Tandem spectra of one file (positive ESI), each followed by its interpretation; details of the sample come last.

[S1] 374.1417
peaks = {121.0640: (48, "C8H9O+"), 122.0697: 4, 133.0643: (36, "C9H9O+"), 149.0592: (5, "C9H9O2+"), 151.0750: (9, "C9H11O2+"), 153.0543: (51, "C8H9O3+"), 177.0540: (100, "C10H9O3+"), 178.0562: 5, 195.0635: (29, "C10H11O4+"), 196.0658: 4}
Assignment: Tentatively COc1ccc(C=CC(=O)O)c(OC2OC(CO)C(O)C(O)C2O)c1 or a related isomer (C16H20O9, [M+NH4]+). It comes off at 2.1 min.
Candidates for C16H20O9 [M+NH4]+, with the chance of each: COc1ccc(C=CC(=O)O)c(OC2OC(CO)C(O)C(O)C2O)c1 0.27; not listed 0.73

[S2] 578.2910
peaks = {101.0595: (6, "C5H9O2+"), 161.0936: 6, 175.0737: (7, "C11H11O2+"), 189.1274: (27, "C13H17O+"), 199.1111: (11, "C14H15O+"), 217.1230: (43, "C14H17O2+"), 245.1176: (38, "C15H17O3+"), 263.1285: (100, "C15H19O4+"), 264.1324: 14, 298.1631: (8, "C15H24NO5+")}
Assignment: Tentative composition C30H44NO10+. It comes off at 2.3 min.
Candidates for C30H40O10 [M+NH4]+, with the chance of each: Divirensol G, CC(C)C1CCC2=C(C(=O)OC2)C1C=C(CO)C(=O)OC12CCC(C(C)C)C(C=C(CO)C(=O)O)C1C(=O)OC2 0.08; aspergilloid A, CC(C)C1CCC2=C(C(=O)OC2)C1C=C(CO)C(=O)OCC1(O)CCC(C(C)C)C2C=C(C(=O)O)COC(=O)C21 0.08; CC(C)C1CCC(O)(COC(=O)C2=CC3C(C(C)C)CCC4(CO4)C3C(=O)OC2)C2C(=O)OCC(C(=O)O)=CC12 0.07; not listed 0.77

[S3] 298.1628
peaks = {105.0722: 41, 143.0882: 31, 147.0812: (66, "C10H11O+"), 159.0845: 45, 189.0904: (45, "C12H13O2+"), 189.1271: (39, "C13H17O+"), 203.1065: (31, "C13H15O2+ (C2H9NO3 lost)"), 217.1232: (74, "C14H17O2+ (CH7NO3 lost)"), 245.1164: (100, "C15H17O3+ (2 H2O + NH3 lost)"), 263.1303: (58, "C15H19O4+ (H2O + NH3 lost)")}
Assignment: Tentative composition C15H24NO5+. It comes off at 2.4 min.

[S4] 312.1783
peaks = {147.0825: 35, 159.0791: (31, "C11H11O+"), 175.0738: 25, 189.0907: 33, 189.1254: (66, "C13H17O+"), 217.1209: (95, "C14H17O2+ (C2H9NO3 lost)"), 245.1167: (100, "C15H17O3+ (CH9NO2 lost)"), 246.1193: 20, 263.1278: (61, "C15H19O4+ (CH7NO lost)"), 277.1373: 25}
Assignment: Tentative composition C16H26NO5+. It comes off at 2.6 min.

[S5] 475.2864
peaks = {71.0496: (8, "C4H7O+"), 95.0836: 7, 109.0279: (7, "C6H5O2+"), 112.0149: 6, 127.0379: (100, "C6H7O3+"), 155.1411: 23, 197.0801: (25, "C10H13O4+"), 215.0934: (8, "C10H15O5+"), 285.1316: (11, "C14H21O6+"), 369.2262: (9, "C20H33O6+")}
Assignment: Likely formula C24H42O9 ([M+H]+, ion C24H43O9+). Likely class: Saccharolipids. It comes off at 4.1 min.
Candidates for C24H42O9 [M+H]+, with the chance of each: CCCCCCCCCC(=O)OC1C(OC(=O)C(C)C)C(O)OC(CO)C1OC(=O)C(C)C 0.12; CC(C)CCCCCCC(=O)OC1C(OC(=O)C(C)C)C(O)OC(CO)C1OC(=O)C(C)C 0.03; not listed 0.85

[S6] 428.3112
peaks = {103.0521: 4, 120.0804: (100, "C8H10N+"), 121.0818: 12, 149.0588: (5, "C9H9O2+"), 166.0846: (15, "C9H12NO2+"), 382.3075: 4}
Assignment: Tentatively the lipid FA 18:2 amide of phenylalanine (C27H41NO3, [M+H]+). It comes off at 4.6 min.

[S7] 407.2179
peaks = {105.0319: (13, "C7H5O+"), 106.0378: 4, 133.0280: (43, "C8H5O2+"), 134.0336: 4, 163.0392: (100, "C9H7O3+"), 164.0426: 10, 181.0502: (12, "C9H9O4+"), 283.0956: (24, "C17H15O4+"), 284.0989: 5}
Assignment: Tentatively COc1ccc(C(=O)C=Cc2ccc(O)cc2)c(O)c1CC=C(C)CCC=C(C)C or a related isomer (C26H30O4, [M+H]+). It comes off at 4.6 min.
Candidates for C26H30O4 [M+H]+, with the chance of each: COc1ccc(C(=O)C=Cc2ccc(O)cc2)c(O)c1CC=C(C)CCC=C(C)C 0.31; COc1ccc(C(=O)C=Cc2ccc(OCC=C(C)C)cc2)c(O)c1CC=C(C)C 0.16; not listed 0.53

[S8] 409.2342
peaks = {91.0536: (48, "C7H7+"), 92.0580: 3, 189.0549: (5, "C11H9O3+"), 194.0707: 4, 209.0963: (4, "C15H13O+"), 237.0915: (4, "C16H13O2+"), 267.1017: (100, "C17H15O3+"), 268.1046: 17, 391.2274: (32, "C26H31O3+ (H2O lost)"), 392.2273: 5}
Assignment: Tentative composition C26H33O4+. This ion alone may not settle the call. It comes off at 4.7 min.

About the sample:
Mass spectrometer: Maxis II HD Bruker q-TOF
Run type: standard
Dataset: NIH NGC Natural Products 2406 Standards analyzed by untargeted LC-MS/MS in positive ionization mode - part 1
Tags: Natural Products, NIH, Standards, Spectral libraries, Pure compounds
